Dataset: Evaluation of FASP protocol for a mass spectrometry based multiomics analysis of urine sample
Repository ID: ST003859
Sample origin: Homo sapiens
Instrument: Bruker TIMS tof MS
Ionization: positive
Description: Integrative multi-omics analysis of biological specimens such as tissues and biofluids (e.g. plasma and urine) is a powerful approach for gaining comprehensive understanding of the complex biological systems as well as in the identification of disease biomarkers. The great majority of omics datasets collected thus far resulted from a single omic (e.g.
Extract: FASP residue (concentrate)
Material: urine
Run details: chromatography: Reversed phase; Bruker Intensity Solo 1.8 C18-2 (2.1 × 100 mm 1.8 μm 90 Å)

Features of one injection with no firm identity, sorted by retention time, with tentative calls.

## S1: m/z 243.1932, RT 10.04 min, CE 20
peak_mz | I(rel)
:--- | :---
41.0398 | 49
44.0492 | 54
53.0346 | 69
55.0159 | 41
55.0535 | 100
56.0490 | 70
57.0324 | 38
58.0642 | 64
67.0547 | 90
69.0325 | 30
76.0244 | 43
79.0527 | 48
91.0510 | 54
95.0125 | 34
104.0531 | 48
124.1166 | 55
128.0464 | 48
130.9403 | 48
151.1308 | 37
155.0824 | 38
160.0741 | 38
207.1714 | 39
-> Best ion formula, uncertain: C14H27O3+. Another ion of the same compound would help confirm this. Some main peaks are unassigned, so the spectrum may be mixed.

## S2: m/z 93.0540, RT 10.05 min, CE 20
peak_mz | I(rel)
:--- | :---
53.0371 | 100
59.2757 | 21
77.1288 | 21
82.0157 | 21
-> Best ion formula, uncertain: C3H9O3+. A better scan would help confirm this. Some main peaks are unassigned, so the spectrum may be mixed.

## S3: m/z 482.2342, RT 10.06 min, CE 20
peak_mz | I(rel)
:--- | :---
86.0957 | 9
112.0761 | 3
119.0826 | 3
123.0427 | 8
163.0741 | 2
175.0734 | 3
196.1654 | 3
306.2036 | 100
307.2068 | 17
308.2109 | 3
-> Best ion formula, uncertain: C24H36NO9+. Another ion of the same compound would help confirm this.
Peaks: 306.2036: C18H28NO3+; 123.0427: C7H7O2+; 86.0957: C5H12N+

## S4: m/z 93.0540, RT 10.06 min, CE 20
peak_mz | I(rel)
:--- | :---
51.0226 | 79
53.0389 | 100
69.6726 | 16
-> Best ion formula, uncertain: C3H9O3+. A better scan would help confirm this. Some main peaks are unassigned, so the spectrum may be mixed.

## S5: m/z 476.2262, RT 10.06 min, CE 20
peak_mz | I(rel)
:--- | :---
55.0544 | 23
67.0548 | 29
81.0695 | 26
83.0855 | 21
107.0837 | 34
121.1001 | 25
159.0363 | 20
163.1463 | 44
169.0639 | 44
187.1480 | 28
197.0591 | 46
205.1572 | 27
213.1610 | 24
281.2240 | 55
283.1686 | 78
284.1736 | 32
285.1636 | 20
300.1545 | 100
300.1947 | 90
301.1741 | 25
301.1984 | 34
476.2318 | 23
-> Small ions: 121.1001 C9H13+, 81.0695 C6H9+.

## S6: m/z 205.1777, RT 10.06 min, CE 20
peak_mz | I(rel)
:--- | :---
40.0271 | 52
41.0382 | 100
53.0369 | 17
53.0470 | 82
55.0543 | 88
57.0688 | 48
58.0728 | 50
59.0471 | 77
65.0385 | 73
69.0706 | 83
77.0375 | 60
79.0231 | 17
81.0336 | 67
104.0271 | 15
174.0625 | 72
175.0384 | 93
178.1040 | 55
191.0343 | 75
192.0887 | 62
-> Best ion formula, uncertain: C11H25O3+. Some main peaks are unassigned, so the spectrum may be mixed.

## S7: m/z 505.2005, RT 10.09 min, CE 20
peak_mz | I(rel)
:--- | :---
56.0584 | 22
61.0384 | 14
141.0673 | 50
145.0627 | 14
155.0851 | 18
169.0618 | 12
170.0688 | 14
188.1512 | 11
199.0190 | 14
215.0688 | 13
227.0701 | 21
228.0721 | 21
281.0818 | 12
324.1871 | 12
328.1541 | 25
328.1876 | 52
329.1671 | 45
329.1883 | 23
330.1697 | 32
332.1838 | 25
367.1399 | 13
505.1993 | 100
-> Best ion formula, uncertain: C24H34NaO10+. Another ion of the same compound would help confirm this.

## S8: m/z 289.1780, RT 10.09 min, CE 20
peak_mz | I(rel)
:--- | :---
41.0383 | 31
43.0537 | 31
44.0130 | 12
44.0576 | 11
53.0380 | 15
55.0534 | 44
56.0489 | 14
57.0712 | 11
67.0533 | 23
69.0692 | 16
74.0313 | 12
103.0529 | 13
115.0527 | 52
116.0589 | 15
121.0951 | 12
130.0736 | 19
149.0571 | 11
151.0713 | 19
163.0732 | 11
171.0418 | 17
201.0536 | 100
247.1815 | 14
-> Best ion formula, uncertain: C18H25O3+. A better scan would help confirm this.

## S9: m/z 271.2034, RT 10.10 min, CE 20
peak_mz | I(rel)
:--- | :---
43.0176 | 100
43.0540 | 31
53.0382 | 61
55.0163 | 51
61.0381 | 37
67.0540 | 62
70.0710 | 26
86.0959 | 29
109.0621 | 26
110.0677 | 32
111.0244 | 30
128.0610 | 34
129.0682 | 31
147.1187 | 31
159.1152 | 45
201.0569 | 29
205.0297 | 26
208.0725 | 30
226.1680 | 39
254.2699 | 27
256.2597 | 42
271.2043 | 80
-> Small ions: 159.1152 C12H15+, 67.0540 C5H7+, 53.0382 C4H5+, 43.0540 C3H7+, 43.0176 C2H3O+.

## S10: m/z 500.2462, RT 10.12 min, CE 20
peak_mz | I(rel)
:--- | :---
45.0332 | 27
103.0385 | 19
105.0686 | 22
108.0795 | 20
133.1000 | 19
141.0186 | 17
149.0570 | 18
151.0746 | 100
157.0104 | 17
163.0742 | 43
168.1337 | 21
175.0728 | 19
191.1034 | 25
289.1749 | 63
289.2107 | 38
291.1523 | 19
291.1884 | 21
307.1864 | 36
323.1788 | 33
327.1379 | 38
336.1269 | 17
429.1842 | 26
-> Best ion formula, uncertain: C24H38NO10+. A better scan would help confirm this.

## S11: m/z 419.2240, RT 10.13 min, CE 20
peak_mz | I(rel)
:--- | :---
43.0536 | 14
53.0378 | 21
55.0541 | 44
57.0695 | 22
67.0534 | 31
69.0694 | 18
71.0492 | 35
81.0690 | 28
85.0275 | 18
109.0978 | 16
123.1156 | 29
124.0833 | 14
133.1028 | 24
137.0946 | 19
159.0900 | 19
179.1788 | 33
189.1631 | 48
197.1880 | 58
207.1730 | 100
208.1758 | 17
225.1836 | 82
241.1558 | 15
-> Best ion formula, uncertain: C20H35O9+.
Peaks: 225.1836: C14H25O2+; 207.1730: C14H23O+; 197.1880: C13H25O+; 189.1631: C14H21+; 179.1788: C13H23+; 137.0946: C9H13O+; 123.1156: C9H15+; 85.0275: C4H5O2+; 81.0690: C6H9+; 71.0492: C4H7O+; 69.0694: C5H9+; 67.0534: C5H7+; 57.0695: C4H9+; 55.0541: C4H7+; 53.0378: C4H5+; 43.0536: C3H7+

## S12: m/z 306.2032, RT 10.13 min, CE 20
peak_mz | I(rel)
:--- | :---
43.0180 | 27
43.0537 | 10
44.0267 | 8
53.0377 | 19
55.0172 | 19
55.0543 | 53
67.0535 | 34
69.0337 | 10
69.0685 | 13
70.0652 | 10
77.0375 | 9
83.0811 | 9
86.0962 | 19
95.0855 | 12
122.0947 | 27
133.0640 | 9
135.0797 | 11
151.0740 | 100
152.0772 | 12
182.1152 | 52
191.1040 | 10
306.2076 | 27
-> Best ion formula, uncertain: C18H28NO3+.
Peaks: 306.2076: C18H28NO3+ (precursor); 151.0740: C9H11O2+; 135.0797: C9H11O+; 133.0640: C9H9O+; 122.0947: C8H12N+; 95.0855: C7H11+; 86.0962: C5H12N+; 77.0375: C6H5+; 70.0652: C4H8N+; 69.0685: C5H9+; 69.0337: C4H5O+; 67.0535: C5H7+; 55.0543: C4H7+; 55.0172: C3H3O+; 53.0377: C4H5+; 43.0537: C3H7+; 43.0180: C2H3O+

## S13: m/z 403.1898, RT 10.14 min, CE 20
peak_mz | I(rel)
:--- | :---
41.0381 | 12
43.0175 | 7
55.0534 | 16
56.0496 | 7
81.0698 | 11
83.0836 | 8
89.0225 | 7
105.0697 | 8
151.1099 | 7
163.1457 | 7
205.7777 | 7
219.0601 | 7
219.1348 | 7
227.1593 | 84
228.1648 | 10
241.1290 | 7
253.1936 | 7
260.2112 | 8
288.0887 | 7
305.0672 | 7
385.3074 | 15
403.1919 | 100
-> Precursor loses C6H8O6 to 227.1593. Small ions: 89.0225 C3H5O3+, 81.0698 C6H9+, 56.0496 C3H6N+, 55.0534 C4H7+, 43.0175 C2H3O+, 41.0381 C3H5+.

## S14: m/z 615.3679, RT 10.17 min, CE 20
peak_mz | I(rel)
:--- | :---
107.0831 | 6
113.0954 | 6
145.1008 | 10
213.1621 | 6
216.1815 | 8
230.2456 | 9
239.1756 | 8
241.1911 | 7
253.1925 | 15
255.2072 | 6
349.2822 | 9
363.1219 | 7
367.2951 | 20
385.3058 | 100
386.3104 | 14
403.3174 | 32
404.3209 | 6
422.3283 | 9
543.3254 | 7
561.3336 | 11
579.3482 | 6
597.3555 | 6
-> The ion is C32H55O11+. A better scan would help confirm this. Some main peaks are unassigned, so the spectrum may be mixed.

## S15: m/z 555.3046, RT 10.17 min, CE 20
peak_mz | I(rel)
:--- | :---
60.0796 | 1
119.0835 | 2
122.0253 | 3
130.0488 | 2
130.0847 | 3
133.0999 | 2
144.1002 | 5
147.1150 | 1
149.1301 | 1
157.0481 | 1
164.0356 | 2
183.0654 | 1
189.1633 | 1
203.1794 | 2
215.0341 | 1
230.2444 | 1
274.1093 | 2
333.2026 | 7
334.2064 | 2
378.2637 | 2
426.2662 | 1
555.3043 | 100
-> Small ions: 133.0999 C10H13+, 130.0488 C5H8NO3+.

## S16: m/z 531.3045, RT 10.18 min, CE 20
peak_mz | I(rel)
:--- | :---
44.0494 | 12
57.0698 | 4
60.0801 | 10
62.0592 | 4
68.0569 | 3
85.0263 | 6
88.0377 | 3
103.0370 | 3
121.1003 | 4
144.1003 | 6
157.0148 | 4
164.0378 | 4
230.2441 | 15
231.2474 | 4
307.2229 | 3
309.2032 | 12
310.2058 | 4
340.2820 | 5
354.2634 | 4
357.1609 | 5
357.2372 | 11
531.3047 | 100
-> Small ions: 121.1003 C9H13+, 62.0592 C2H8NO+, 60.0801 C3H10N+, 57.0698 C4H9+, 44.0494 C2H6N+.

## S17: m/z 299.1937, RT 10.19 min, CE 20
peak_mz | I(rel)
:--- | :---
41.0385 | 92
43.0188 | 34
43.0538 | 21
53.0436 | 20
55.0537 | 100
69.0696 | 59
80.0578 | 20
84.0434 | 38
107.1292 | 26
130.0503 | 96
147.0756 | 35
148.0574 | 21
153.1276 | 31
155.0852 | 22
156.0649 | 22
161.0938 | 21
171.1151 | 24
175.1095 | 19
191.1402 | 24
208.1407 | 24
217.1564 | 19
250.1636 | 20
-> Best ion formula, uncertain: C15H27N2O4+. A better scan would help confirm this. The spectrum may be mixed.

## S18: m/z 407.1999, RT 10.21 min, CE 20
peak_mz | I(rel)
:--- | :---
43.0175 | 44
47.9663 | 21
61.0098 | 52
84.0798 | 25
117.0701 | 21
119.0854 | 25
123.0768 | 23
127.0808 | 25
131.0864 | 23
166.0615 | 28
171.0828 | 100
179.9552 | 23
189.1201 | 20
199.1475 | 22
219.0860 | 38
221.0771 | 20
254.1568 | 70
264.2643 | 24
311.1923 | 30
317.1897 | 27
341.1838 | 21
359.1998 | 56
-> Small ions: 84.0798 C5H10N+, 43.0175 C2H3O+. Possible markers: 84.0798 (lysine or pipecolate immonium).

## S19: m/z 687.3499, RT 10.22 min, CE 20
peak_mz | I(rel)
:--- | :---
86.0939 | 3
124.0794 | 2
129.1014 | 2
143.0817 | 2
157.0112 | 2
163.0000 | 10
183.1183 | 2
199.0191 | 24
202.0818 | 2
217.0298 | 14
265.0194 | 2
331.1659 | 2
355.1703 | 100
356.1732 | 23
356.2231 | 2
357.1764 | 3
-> Best ion formula, uncertain: C32H56NaO14+.
Peaks: 355.1703: C16H28NaO7+; 217.0298: C6H10NaO7+; 199.0191: C6H8NaO6+; 163.0000: C6H4NaO4+

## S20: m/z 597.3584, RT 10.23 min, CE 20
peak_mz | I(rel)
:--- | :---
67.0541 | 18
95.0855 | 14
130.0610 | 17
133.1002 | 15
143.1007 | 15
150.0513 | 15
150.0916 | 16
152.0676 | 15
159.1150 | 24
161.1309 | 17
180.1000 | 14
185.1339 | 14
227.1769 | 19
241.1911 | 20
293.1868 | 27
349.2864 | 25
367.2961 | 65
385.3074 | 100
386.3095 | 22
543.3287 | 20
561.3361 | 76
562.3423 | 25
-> Best ion formula, uncertain: C32H53O10+.

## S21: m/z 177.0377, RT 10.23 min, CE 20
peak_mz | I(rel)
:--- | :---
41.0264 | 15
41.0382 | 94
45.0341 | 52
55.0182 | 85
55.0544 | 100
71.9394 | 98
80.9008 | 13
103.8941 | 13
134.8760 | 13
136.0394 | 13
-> Best ion formula, uncertain: C6H9O6+.
Peaks: 55.0544: C4H7+; 55.0182: C3H3O+; 45.0341: C2H5O+; 41.0382: C3H5+

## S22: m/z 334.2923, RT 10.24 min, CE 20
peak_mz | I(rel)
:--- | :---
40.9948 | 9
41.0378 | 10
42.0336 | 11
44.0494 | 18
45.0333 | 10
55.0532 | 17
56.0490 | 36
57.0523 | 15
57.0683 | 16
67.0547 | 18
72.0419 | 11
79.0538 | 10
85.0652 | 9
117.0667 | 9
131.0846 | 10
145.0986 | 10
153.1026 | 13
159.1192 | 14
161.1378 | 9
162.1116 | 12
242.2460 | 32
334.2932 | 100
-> Best ion formula, uncertain: C18H40NO4+.
